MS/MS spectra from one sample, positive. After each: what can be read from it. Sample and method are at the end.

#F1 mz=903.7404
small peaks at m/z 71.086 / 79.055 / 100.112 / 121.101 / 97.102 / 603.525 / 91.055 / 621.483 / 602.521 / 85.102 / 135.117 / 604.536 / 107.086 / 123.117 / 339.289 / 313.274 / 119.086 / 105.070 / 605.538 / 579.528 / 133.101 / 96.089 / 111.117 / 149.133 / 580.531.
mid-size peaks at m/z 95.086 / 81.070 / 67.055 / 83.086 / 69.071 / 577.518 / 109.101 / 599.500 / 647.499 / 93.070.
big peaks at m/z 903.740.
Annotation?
Ion formula probably C57H100NaO6+. RT = 18.5 min.
Peaks: 67.055 C5H7+ | 69.071 C5H9+ | 71.086 C5H11+ | 79.055 C6H7+ | 81.070 C6H9+ | 83.086 C6H11+ | 85.102 C6H13+ | 91.055 C7H7+ | 93.070 C7H9+ | 95.086 C7H11+ | 97.102 C7H13+ | 105.070 C8H9+ | 107.086 C8H11+ | 109.101 C8H13+ | 111.117 C8H15+ | 119.086 C9H11+ | 121.101 C9H13+ | 123.117 C9H15+ | 133.101 C10H13+ | 135.117 C10H15+ | 149.133 C11H17+ | 313.274 C19H37O3+ | 577.518 C35H70NaO4+ | 903.740 C57H100NaO6+ precursor

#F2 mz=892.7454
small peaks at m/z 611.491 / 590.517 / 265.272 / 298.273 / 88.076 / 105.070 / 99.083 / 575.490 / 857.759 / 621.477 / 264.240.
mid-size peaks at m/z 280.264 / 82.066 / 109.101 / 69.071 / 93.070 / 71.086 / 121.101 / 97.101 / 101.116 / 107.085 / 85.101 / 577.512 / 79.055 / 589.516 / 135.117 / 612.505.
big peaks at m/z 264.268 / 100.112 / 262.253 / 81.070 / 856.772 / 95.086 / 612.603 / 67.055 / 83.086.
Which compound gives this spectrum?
Ion formula probably C56H100NaO6+. The selected precursor is its M+1 isotope peak. RT = 18.5 min

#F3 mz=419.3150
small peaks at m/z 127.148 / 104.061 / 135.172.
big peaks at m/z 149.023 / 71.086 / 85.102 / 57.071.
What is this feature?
C26H43O4+; most likely C26H42O4 as [M+H]+. No structure assigned. Likely class: Benzene and substituted derivatives. (p = 0.98). RT = 18.5 min.
Peaks: 57.071 C4H9+ | 71.086 C5H11+ | 85.102 C6H13+ | 149.023 C8H5O3+
Ranked candidates for C26H42O4 [M+H]+: 0.30 Diisononyl phthalate, CC(C)CCCCCCOC(=O)c1ccccc1C(=O)OCCCCCCC(C)C | 0.05 Bis(3,5,5-trimethylhexyl) phthalate, CC(CCOC(=O)c1ccccc1C(=O)OCCC(C)CC(C)(C)C)CC(C)(C)C | 0.03 bis(2,4-dimethylheptyl) benzene-1,2-dicarboxylate, CCCC(C)CC(C)COC(=O)c1ccccc1C(=O)OCC(C)CC(C)CCC | 0.62 something else

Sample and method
Species: Homo sapiens
Acquired on: Q-Exactive MS
Study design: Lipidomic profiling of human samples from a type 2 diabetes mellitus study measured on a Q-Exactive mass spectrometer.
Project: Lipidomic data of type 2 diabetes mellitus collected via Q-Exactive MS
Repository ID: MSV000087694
